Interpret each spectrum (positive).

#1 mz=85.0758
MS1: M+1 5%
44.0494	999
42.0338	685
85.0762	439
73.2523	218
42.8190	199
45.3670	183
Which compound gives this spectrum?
Composition C4H9N2+; not identified further. Eluted at 5.5 min. CE 50.
Annotated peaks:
42.0338 = C2H4N+ loss of C2H5N
44.0494 = C2H6N+ loss of C2H3N
85.0762 = C4H9N2+ precursor

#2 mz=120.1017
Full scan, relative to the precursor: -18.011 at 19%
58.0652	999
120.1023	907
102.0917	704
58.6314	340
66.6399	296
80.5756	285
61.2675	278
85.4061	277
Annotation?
[M+H]+ of C5H13NO2, probably Methyldiethanolamine, CN(CCO)CCO. Likely class: Organonitrogen compounds. Eluted at 5.6 min. CE 50.
Annotated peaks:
58.0652 = C3H8N+ loss of C2H6O2
102.0917 = C5H12NO+ loss of H2O
120.1023 = C5H14NO2+ precursor
Ranked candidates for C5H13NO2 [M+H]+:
Methyldiethanolamine, CN(CCO)CCO: 70%
something else: 30%

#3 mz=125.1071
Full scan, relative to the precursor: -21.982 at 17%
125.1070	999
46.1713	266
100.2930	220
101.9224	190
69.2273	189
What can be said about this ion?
Best ion formula, uncertain: C7H13N2+. This scan alone may not settle the call. Eluted at 5.6 min. CE 50.

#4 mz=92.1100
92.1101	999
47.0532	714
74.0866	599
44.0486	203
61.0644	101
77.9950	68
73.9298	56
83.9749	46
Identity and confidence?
Precursor loses C2H7N to 47.0532. Eluted at 5.6 min. CE 50.

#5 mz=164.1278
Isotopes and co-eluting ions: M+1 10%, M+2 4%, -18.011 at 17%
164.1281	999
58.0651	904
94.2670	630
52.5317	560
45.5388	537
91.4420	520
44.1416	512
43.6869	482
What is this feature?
Composition C7H18NO3+; not identified further. This scan alone may not settle the call. Much of the strong signal is not assigned to this ion. Eluted at 5.8 min. CE 50.

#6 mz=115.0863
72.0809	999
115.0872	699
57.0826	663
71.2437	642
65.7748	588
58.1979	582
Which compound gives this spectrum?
Composition C5H11N2O+; not identified further. Another ion of the same compound would help confirm this. Much of the strong signal is not assigned to this ion. The spectrum may be mixed. Eluted at 5.8 min. CE 50.

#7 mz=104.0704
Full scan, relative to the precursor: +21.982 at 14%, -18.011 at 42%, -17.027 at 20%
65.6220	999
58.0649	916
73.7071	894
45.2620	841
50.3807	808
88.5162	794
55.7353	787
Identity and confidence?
Composition C4H10NO2+; not identified further. This scan alone may not settle the call. Much of the strong signal is not assigned to this ion. Eluted at 5.9 min. CE 50.

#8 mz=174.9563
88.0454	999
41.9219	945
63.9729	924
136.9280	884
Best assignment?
Likely inorganic or metal-containing ion. Eluted at 6.0 min. CE 50.

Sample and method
Mass spectrometer: Thermo Orbitrap Exploris 240
Run type: blank
Study: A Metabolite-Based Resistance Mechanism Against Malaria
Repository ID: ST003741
